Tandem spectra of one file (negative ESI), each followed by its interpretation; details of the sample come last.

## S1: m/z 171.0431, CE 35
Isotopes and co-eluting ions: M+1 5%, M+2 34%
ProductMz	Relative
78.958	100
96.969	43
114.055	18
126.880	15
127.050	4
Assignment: Reads as inorganic or metal-containing ion. Confidence 0.80. Elutes at 0.9 min.

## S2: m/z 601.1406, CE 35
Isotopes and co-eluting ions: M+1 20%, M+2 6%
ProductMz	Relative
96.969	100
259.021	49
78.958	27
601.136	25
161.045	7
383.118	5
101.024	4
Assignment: Formula candidates: C18H34O20P-, score 0.40. Elutes at 0.8 min.

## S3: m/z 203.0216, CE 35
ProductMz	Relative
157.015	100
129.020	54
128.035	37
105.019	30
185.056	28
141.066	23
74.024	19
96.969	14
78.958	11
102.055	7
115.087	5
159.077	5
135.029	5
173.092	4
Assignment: Precursor loses CH2O2 to 157.015, C2H2O3 to 129.020. The spectrum may be mixed. Elutes at 0.8 min.

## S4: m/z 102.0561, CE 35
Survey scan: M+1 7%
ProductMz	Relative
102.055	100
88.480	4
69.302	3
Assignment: Composition C4H8NO2-; not identified further. This scan alone may not settle the call. Elutes at 0.8 min.

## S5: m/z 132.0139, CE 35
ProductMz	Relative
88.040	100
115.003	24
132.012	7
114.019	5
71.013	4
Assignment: Unknown. The spectrum may be mixed. Elutes at 0.8 min.

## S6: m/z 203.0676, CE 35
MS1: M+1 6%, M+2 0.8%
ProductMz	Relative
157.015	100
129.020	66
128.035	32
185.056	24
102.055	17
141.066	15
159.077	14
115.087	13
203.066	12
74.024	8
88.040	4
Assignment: Composition C7H11N2O5-; not identified further. This scan alone may not settle the call. Elutes at 0.8 min.

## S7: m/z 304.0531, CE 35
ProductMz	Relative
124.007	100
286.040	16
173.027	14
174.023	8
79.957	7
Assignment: Precursor loses H2O to 286.040. Formula candidates: C11H15ClN3O3S-, score 0.34; C10H15N3O4PS-, score 0.11. Elutes at 0.8 min.

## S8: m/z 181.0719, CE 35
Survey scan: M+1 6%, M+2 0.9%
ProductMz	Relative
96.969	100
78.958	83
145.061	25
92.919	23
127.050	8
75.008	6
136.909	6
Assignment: Best ion formula, uncertain: C6H13O6-. This scan alone may not settle the call. Some main peaks are unassigned, so the spectrum may be mixed. Elutes at 0.8 min.

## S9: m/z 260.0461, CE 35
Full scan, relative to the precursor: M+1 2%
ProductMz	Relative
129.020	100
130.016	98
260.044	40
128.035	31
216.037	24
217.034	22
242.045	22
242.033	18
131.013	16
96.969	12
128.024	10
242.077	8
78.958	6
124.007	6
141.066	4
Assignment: Precursor loses H2O to 242.033. Elutes at 0.8 min.

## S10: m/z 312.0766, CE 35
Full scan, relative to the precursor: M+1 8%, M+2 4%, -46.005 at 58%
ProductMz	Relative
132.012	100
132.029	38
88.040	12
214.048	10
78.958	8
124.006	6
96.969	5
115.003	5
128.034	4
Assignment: Precursor loses C6H12O6 to 132.012. Formula candidates: C10H18NO8S-, score 0.50. Elutes at 0.8 min.

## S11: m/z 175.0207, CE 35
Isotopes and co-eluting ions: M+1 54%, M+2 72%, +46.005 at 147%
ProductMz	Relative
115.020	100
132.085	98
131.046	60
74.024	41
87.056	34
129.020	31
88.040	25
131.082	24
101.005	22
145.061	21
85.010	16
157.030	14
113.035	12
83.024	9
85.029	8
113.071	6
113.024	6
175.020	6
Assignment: Not annotated. Elutes at 0.8 min.

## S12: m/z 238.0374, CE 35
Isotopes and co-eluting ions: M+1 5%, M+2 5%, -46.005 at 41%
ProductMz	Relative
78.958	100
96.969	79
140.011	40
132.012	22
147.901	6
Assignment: Reads as inorganic or metal-containing ion. Confidence 0.80. Elutes at 0.8 min.

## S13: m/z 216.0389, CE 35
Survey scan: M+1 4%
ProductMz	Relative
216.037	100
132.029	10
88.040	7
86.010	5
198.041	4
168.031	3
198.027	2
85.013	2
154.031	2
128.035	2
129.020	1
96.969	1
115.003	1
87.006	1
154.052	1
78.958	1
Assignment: Precursor loses H2O to 198.027. Elutes at 0.8 min.

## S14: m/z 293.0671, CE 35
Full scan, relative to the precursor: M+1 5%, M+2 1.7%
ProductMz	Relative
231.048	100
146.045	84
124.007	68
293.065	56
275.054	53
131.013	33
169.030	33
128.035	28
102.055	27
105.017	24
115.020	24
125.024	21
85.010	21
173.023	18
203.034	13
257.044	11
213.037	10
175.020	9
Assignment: Precursor loses H2O to 275.054, 2 H2O to 257.044, C6H10O5 to 131.013. Elutes at 0.8 min.

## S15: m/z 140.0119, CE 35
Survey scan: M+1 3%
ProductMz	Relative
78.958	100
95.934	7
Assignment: Likely Ethanolamine phosphate, NCCOP(=O)(O)O (C2H8NO4P, [M-H]-). Likely class: Organic phosphoric acids and derivatives. Confidence 0.89. Elutes at 0.8 min.
Peak assignments: 78.958 = O3P- metaphosphate
Chance of each structure for C2H8NO4P [M-H]-: Ethanolamine phosphate, NCCOP(=O)(O)O (0.89); something else (0.11)

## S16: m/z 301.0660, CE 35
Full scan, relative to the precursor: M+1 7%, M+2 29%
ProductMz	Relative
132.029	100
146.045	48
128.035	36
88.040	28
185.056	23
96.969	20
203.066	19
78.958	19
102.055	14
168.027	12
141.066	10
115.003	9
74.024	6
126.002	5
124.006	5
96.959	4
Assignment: C9H14N2NaO8-; most likely C8H14N2O6 as [M-H+HCOONa]-. No structure assigned. This ion alone may not settle the call. Confidence 0.87. Elutes at 0.8 min.
Peak assignments: 74.024 = C2H4NO2-; 88.040 = C3H6NO2-; 102.055 = C4H8NO2-; 115.003 = C4H3O4-; 128.035 = C5H6NO3-; 132.029 = C4H6NO4-; 141.066 = C6H9N2O2-; 146.045 = C5H8NO4-; 168.027 = C5H7NNaO4-; 185.056 = C7H9N2O4-; 203.066 = C7H11N2O5- loss of C2H3NaO3

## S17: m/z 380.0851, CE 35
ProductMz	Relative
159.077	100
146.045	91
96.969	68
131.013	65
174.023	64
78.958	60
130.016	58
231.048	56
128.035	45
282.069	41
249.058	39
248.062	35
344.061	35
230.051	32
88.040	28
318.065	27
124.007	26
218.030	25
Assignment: Precursor loses 2 H2O to 344.061, C6H10O5 to 218.030. Elutes at 0.8 min.

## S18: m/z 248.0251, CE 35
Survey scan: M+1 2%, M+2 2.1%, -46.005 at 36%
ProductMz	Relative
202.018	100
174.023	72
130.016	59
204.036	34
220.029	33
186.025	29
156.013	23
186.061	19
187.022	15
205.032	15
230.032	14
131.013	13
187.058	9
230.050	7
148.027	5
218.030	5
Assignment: Precursor loses CO to 220.029, CH2O2 to 202.018, C2H2O3 to 174.023. Elutes at 0.8 min.

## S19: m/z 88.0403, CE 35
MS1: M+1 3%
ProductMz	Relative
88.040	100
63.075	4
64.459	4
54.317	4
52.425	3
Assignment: Best ion formula, uncertain: C3H6NO2-. Possibly formed in the source. Elutes at 0.7 min.

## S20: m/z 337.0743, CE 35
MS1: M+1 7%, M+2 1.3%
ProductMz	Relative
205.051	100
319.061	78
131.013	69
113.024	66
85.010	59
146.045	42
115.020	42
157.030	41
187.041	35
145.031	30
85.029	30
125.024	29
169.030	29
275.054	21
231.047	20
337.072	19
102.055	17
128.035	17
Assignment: Precursor loses H2O to 319.061. Elutes at 0.8 min.

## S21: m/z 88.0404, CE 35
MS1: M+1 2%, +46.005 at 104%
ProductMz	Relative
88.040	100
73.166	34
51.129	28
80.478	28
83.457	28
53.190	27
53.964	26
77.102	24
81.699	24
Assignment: Composition C3H6NO2-; not identified further. Possibly formed in the source. Some main peaks are unassigned, so the spectrum may be mixed. Elutes at 0.9 min.

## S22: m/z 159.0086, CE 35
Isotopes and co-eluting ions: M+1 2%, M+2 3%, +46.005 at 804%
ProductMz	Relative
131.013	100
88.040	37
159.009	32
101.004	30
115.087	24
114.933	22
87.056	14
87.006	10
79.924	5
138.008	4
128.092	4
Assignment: Precursor loses CO to 131.013. Elutes at 0.8 min.

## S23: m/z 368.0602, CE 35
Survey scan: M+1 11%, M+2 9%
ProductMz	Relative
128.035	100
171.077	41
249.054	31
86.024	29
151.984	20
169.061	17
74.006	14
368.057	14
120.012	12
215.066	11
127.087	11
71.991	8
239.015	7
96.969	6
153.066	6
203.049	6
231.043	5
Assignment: [M-H]- of C11H19N3O7S2; best candidate, uncertain: NC(CCC(=O)NC(CSSCC(N)C(=O)O)C(=O)O)C(=O)O. Confidence 0.63. Elutes at 0.9 min.
Peak assignments: 71.991 = C2H2NS-; 74.006 = C2H4NS-; 86.024 = C3H4NO2-; 120.012 = C3H6NO2S-; 127.087 = C6H11N2O-; 128.035 = C5H6NO3-; 153.066 = C7H9N2O2-; 169.061 = C7H9N2O3-; 171.077 = C7H11N2O3-; 203.049 = C7H11N2O3S-; 231.043 = C8H11N2O4S-; 239.015 = C6H11N2O4S2-; 249.054 = C8H13N2O5S-; 368.057 = precursor
Chance of each structure for C11H19N3O7S2 [M-H]-: NC(CCC(=O)NC(CSSCC(N)C(=O)O)C(=O)O)C(=O)O (0.63); gamma-glutamylcystine, NC(CCC(=O)C(SSCC(N)C(=O)O)C(N)C(=O)O)C(=O)O (0.05); something else (0.32)

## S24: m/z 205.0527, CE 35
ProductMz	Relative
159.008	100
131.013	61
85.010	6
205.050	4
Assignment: Best ion formula, uncertain: C11H9O4-. Confidence 0.83. The spectrum may be mixed. Elutes at 0.8 min.

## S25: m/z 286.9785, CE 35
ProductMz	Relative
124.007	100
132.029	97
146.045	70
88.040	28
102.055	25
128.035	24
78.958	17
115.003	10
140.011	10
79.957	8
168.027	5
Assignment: Not annotated. The spectrum may be mixed. Elutes at 0.7 min.

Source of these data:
Organism or sample type: Homo sapiens
Instrument: Thermo Fusion Tribrid Orbitrap
Preparation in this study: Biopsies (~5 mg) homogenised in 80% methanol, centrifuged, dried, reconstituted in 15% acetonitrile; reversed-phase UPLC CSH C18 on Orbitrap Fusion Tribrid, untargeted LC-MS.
Material: colon biopsy
Treatment: before FMT-AID
Clinical group: ulcerative colitis
Sample metadata: factor: Pre-FMT; chromatography: Reversed phase; ACQUITY UPLC CSH C18 (100 x 1 mm, 1.7 um)
Project: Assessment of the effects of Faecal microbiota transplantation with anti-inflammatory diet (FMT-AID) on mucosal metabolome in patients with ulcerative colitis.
